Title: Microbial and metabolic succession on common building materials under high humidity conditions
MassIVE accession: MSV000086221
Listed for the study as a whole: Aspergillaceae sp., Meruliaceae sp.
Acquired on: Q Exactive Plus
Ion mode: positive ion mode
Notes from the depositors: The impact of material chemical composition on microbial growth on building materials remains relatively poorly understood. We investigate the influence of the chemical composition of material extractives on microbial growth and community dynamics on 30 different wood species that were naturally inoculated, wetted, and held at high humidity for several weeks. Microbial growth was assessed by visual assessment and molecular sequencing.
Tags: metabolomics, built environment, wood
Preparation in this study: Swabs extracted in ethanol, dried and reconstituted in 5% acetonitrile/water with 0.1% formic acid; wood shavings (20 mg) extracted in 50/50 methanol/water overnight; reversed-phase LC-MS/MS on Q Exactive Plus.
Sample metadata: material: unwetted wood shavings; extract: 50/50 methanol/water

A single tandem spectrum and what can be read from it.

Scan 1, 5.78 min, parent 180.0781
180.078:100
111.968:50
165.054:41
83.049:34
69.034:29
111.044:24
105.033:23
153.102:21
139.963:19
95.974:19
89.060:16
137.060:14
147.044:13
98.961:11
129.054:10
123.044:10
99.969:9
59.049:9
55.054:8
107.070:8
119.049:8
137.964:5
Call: By mass alone: 137.060 C8H9O2+, 123.044 C7H7O2+, 111.044 C6H7O2+, 89.060 C4H9O2+, 83.049 C5H7O+, 69.034 C4H5O+, 59.049 C3H7O+, 55.054 C4H7+.
